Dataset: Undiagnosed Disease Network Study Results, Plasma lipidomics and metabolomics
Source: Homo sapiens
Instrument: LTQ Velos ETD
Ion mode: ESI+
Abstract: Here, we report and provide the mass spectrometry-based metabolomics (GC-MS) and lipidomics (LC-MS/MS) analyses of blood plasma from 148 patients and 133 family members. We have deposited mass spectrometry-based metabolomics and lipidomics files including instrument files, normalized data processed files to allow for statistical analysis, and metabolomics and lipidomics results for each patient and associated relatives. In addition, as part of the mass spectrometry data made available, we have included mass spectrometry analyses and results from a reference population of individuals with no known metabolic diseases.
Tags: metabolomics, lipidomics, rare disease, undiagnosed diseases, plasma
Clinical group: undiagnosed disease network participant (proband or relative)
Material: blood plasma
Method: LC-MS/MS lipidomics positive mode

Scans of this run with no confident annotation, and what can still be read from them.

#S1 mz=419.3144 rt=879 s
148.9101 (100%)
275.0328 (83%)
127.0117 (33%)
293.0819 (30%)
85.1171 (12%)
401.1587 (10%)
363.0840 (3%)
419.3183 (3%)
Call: Ion formula C26H43O4+; adduct and structure open. A better scan would help confirm this. Some main peaks are unassigned, so the spectrum may be mixed.

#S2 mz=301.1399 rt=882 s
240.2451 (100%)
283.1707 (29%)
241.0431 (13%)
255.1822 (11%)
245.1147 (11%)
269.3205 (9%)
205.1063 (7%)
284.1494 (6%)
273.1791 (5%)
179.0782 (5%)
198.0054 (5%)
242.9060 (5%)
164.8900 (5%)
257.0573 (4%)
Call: Best ion formula, uncertain: C16H22NaO4+. A better scan would help confirm this.

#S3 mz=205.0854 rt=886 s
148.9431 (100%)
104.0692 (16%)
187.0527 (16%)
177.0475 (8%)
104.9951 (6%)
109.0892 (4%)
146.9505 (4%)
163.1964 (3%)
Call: Best ion formula, uncertain: C12H13O3+. A better scan would help confirm this. Some main peaks are unassigned, so the spectrum may be mixed.

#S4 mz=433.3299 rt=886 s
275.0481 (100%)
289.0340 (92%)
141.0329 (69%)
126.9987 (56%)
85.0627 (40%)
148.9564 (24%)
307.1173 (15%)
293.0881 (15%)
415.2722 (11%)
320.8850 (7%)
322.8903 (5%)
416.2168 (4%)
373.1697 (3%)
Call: Best ion formula, uncertain: C27H45O4+. A better scan would help confirm this. Some main peaks are unassigned, so the spectrum may be mixed.

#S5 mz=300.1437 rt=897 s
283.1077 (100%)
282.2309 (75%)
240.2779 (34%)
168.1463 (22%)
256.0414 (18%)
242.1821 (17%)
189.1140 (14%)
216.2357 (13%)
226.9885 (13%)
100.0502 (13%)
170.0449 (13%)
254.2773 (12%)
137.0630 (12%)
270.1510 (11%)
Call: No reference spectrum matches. Formula: undetermined. Small ions: 100.0502 C3H6N3O+.

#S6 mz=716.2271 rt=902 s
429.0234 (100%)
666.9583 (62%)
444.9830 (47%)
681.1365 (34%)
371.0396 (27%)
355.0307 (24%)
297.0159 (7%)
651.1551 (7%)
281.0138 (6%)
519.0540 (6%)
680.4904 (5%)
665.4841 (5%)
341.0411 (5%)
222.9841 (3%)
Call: Likely siloxane background ion. A better scan would help confirm this.

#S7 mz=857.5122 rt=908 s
282.8977 (100%)
597.3724 (91%) (C27H59NaO10P+)
575.4055 (40%)
615.4787 (8%) (C33H68NaO8+)
601.1855 (4%)
Call: Ion formula C43H79NaO13P+; adduct and structure open. Class: Glycerophospholipids. A better scan would help confirm this.

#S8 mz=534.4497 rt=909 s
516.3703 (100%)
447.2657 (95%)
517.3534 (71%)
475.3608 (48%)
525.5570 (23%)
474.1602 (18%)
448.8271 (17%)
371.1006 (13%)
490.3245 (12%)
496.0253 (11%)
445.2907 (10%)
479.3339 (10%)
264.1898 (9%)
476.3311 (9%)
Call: Best ion formula, uncertain: C33H60NO4+. A better scan would help confirm this. Some main peaks are unassigned, so the spectrum may be mixed.

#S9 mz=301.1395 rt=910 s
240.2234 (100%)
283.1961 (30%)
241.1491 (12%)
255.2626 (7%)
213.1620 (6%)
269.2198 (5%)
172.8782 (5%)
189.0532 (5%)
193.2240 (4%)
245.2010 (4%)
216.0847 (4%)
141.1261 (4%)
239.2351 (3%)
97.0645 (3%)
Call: Ion formula C16H22NaO4+; adduct and structure open. This ion alone may not settle the call.

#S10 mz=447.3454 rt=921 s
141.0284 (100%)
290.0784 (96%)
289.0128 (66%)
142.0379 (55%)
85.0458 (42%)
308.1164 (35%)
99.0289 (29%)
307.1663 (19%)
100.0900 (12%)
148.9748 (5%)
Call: Best ion formula, uncertain: C28H47O4+. A better scan would help confirm this. Some main peaks are unassigned, so the spectrum may be mixed.

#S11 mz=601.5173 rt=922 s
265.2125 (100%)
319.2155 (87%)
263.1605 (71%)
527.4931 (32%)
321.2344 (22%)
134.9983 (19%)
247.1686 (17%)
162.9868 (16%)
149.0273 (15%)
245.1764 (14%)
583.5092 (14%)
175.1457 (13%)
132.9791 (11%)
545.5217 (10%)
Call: Best ion formula, uncertain: C39H69O4+. A better scan would help confirm this. Some main peaks are unassigned, so the spectrum may be mixed.

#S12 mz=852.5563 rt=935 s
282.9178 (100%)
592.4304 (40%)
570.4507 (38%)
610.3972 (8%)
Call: Best ion formula, uncertain: C43H83NO13P+. This ion alone may not settle the call. Some main peaks are unassigned, so the spectrum may be mixed.

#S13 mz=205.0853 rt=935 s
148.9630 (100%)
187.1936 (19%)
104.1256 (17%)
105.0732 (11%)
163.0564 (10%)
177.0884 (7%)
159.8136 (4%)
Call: Ion formula C12H13O3+; adduct and structure open. A better scan would help confirm this. Some main peaks are unassigned, so the spectrum may be mixed.

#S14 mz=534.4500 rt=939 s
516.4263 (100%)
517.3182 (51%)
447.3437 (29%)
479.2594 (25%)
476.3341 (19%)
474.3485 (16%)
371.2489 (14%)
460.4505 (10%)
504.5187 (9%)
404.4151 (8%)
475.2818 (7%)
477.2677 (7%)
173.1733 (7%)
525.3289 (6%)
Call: Best ion formula, uncertain: C33H60NO4+. A better scan would help confirm this. Some main peaks are unassigned, so the spectrum may be mixed.

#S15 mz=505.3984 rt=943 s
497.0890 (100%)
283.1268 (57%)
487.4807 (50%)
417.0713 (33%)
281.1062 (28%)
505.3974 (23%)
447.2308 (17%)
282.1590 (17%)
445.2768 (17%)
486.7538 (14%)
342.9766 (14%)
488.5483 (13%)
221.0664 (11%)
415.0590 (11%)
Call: Best ion formula, uncertain: C30H53N2O4+. A better scan would help confirm this. Some main peaks are unassigned, so the spectrum may be mixed.

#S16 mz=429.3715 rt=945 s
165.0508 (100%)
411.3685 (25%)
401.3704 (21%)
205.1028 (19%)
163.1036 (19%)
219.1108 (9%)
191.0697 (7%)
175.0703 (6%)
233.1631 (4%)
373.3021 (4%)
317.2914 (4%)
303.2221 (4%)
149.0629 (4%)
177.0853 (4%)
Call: Ion formula C29H49O2+; adduct and structure open. A better scan would help confirm this. Some main peaks are unassigned, so the spectrum may be mixed.

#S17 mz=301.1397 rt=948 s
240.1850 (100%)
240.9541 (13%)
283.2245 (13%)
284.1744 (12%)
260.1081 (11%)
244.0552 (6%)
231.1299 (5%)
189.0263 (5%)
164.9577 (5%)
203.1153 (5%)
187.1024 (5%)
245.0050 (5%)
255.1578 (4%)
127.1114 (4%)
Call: Best ion formula, uncertain: C16H22NaO4+. A better scan would help confirm this.

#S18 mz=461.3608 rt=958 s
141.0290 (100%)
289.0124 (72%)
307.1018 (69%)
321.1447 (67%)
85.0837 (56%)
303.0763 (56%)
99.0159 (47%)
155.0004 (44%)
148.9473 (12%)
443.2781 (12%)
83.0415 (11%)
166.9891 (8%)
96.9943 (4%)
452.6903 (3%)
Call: Best ion formula, uncertain: C29H49O4+. A better scan would help confirm this. Some main peaks are unassigned, so the spectrum may be mixed.

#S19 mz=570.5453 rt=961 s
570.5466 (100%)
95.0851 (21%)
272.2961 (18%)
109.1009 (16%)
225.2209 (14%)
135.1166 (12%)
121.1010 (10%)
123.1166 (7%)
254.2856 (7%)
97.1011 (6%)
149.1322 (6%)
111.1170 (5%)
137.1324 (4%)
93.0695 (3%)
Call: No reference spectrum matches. Formula: undetermined. Small ions: 149.1322 C11H17+, 137.1324 C10H17+, 135.1166 C10H15+, 123.1166 C9H15+, 121.1010 C9H13+, 111.1170 C8H15+, 109.1009 C8H13+, 97.1011 C7H13+, 95.0851 C7H11+, 93.0695 C7H9+.

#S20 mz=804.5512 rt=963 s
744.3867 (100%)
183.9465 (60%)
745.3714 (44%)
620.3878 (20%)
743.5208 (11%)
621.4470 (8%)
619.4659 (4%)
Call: Best ion formula, uncertain: C46H79NO8P+. A better scan would help confirm this. Some main peaks are unassigned, so the spectrum may be mixed.

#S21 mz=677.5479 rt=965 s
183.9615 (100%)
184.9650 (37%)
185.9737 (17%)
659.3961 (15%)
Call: Likely inorganic or metal-containing ion.

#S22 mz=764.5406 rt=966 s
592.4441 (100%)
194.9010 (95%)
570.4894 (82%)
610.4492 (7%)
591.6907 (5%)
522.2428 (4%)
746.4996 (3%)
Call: Best ion formula, uncertain: C40H79NO10P+.

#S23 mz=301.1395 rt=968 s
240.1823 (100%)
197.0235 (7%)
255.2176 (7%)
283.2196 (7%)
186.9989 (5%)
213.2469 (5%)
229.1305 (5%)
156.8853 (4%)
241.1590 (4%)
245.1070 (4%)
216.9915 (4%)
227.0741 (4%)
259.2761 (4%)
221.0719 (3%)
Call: Ion formula C16H22NaO4+; adduct and structure open. This ion alone may not settle the call.

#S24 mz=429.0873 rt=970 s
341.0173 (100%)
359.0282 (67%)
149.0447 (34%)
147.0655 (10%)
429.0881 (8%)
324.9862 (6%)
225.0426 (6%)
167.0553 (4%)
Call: Likely siloxane background ion.

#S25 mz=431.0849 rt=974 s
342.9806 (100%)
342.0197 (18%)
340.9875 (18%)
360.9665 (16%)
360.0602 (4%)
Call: Likely inorganic or metal-containing ion. A better scan would help confirm this.

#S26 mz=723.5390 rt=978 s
540.4747 (100%)
664.4673 (43%) (C36H68NNaO6P+ loss of C3H9N)
146.9818 (13%) (C2H5NaO4P+)
723.5418 (5%) (C39H77N2NaO6P+ (precursor))
Call: A weak lead: SM 34:2;O2, C39H77N2O6P, [M+Na]+.

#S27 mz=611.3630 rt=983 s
499.2388 (100%) (C32H36O3P+)
555.3016 (26%) (C36H44O3P+ loss of C4H8)
443.1768 (12%) (C28H28O3P+)
Call: Best ion formula, uncertain: C40H52O3P+. Class: Benzene and substituted derivatives.
Chance of each structure for C40H51O3P [M+H]+: CC(C)(C)c1ccc(OP(Oc2ccc(-c3ccccc3)cc2)Oc2ccc(C(C)(C)C)cc2C(C)(C)C)c(C(C)(C)C)c1 (in silico) (10%) | other (90%)

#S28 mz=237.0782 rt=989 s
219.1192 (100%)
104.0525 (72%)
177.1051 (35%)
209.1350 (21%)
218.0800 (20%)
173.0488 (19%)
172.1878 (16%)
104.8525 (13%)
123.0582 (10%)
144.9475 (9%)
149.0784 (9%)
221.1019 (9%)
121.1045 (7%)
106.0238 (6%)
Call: Best ion formula, uncertain: C12H14ClN2O+. A better scan would help confirm this. Some main peaks are unassigned, so the spectrum may be mixed.

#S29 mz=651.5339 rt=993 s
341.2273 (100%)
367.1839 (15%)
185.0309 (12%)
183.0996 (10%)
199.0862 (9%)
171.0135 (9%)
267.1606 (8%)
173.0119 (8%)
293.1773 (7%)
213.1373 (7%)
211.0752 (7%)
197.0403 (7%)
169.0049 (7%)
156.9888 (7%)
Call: Ion formula C43H71O4+; adduct and structure open. A better scan would help confirm this.
